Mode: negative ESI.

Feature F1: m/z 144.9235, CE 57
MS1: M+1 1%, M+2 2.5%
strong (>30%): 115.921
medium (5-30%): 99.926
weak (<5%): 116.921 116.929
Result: Reads as inorganic or metal-containing ion. (p = 0.80). It comes off at 7.4 min.

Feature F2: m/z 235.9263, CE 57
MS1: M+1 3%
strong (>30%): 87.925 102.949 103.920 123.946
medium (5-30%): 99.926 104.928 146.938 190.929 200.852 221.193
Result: Reads as inorganic or metal-containing ion. (p = 0.80). It comes off at 7.4 min.

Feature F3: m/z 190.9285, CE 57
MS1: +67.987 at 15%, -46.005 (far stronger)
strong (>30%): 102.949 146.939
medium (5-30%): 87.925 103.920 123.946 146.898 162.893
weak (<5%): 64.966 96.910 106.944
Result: Reads as inorganic or metal-containing ion. (p = 0.80). It comes off at 7.4 min.

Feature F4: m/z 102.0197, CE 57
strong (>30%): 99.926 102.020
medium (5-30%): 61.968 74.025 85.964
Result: Ion formula probably C3H4NO3-. The spectrum may be mixed. It comes off at 7.5 min.

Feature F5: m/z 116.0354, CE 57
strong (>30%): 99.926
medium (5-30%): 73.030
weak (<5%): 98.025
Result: The ion is C4H6NO3-. Some main peaks are unassigned, so the spectrum may be mixed. The spectrum may be mixed. It comes off at 7.5 min.

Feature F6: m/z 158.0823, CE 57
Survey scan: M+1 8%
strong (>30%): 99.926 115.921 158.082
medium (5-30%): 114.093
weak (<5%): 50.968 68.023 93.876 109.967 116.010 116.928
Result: Reads as inorganic or metal-containing ion. (p = 0.80). It comes off at 7.4 min.

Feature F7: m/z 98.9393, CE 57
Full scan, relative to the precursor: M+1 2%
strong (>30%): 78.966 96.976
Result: Reads as inorganic or metal-containing ion. This scan alone may not settle the call. (p = 0.78). It comes off at 7.4 min.

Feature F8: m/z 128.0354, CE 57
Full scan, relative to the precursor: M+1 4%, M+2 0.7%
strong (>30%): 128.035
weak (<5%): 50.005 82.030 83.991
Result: The ion is C5H6NO3-. This scan alone may not settle the call. (p = 0.98). It comes off at 7.5 min.
Fragment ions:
  m/z 50.005 C3N- (loss of C2H6O3)
  m/z 82.030 C4H4NO- (loss of CH2O2)
  m/z 128.035 C5H6NO3- precursor

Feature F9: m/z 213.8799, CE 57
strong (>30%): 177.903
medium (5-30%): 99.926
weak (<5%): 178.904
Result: Reads as inorganic or metal-containing ion. (p = 0.80). It comes off at 7.5 min.

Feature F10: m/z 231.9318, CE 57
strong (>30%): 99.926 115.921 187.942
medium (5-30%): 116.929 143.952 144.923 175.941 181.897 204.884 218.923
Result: Reads as inorganic or metal-containing ion. (p = 0.80). It comes off at 7.4 min.

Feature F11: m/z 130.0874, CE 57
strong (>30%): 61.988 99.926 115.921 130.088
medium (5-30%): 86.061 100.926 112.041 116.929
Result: Ion formula probably C6H12NO2-. Some main peaks are unassigned, so the spectrum may be mixed. The spectrum may be mixed. It comes off at 7.4 min.

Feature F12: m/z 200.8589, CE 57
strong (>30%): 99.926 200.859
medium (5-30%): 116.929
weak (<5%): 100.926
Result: Reads as inorganic or metal-containing ion. (p = 0.80). It comes off at 7.4 min.

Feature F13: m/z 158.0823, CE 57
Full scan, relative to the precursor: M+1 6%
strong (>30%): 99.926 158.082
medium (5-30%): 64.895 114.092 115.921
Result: Ion formula probably C7H12NO3-. It comes off at 7.5 min.

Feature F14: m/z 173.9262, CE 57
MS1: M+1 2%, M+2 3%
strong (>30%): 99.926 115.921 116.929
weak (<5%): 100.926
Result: Reads as metal adduct ion. (p = 0.86). It comes off at 7.5 min.

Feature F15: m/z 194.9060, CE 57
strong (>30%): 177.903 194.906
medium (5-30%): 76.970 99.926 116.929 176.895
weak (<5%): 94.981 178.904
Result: Reads as inorganic or metal-containing ion. (p = 0.80). It comes off at 7.5 min.

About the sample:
Source given for the study: Eggerthella lenta
Mass spectrometer: Thermo Q Exactive HF hybrid Orbitrap
Sample metadata: chromatography: HILIC; ACQUITY UPLC BEH Amide (150 x 2.1mm,1.7um); sample: R_2243_TP3i_1; arg group: R; strain: 2243; time point: TP3
Data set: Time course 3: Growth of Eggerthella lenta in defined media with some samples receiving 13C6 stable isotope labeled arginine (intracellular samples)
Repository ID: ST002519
